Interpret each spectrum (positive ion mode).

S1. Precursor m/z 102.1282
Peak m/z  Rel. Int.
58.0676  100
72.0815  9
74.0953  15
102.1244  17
Low-mass fragments fit 74.0953 C4H12N+, 72.0815 C4H10N+. Formula: undetermined. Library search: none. tR 36.6 min.

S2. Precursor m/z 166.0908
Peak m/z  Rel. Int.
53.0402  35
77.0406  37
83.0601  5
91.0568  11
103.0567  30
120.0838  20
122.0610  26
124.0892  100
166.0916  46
Formula: undetermined. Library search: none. tR 36.6 min.

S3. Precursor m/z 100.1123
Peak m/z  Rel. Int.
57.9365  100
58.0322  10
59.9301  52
Best ion formula, uncertain: C6H14N+. Some main peaks are unassigned, so the spectrum may be mixed. tR 36.7 min.

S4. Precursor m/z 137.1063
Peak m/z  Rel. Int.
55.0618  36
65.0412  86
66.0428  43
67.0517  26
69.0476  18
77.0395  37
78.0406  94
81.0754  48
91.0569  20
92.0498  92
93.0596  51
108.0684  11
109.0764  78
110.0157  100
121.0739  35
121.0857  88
Losses from the precursor: C2H4 to 109.0764, C2H7N to 92.0498. Low-mass fragments fit 121.0857 C5H13O3+, 109.0764 C6H9N2+, 92.0498 C6H6N+, 77.0395 C6H5+. Formula: undetermined. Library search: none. tR 36.7 min.

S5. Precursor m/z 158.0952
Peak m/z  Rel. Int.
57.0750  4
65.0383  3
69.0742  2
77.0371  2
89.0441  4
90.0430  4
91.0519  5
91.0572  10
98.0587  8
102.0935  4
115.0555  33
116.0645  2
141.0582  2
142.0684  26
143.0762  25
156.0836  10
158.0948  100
Low-mass fragments fit 65.0383 C5H5+. Formula: undetermined. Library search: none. tR 36.7 min.

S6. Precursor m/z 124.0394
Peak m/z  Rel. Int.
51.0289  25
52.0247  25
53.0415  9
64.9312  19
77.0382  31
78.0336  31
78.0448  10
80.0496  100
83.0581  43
Tentatively nicotinic acid, O=C(O)c1cccnc1 (C6H5NO2, [M+H]+). tR 36.7 min.

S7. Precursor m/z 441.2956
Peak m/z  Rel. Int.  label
111.0490  2
119.0856  9  C9H11+
174.0078  6
441.2987  100  C26H42NaO4+ (precursor)
Ion C26H42NaO4+, likely [M+Na]+ of C26H42O4; structure open. Class: Benzene and substituted derivatives. Another ion of the same compound would help confirm this. tR 36.9 min.

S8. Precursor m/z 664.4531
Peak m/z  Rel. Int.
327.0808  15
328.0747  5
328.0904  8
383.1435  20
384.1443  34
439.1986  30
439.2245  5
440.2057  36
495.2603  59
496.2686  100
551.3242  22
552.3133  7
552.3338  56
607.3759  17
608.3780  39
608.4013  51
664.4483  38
Best ion formula, uncertain: C42H64O4P+. The selected precursor is its M+1 isotope peak. tR 36.9 min.

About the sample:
Source given for the study: vinegar
Mass spectrometer: Agilent 5977B,  TripleTOF5600
Material: commercial vinegar
Study: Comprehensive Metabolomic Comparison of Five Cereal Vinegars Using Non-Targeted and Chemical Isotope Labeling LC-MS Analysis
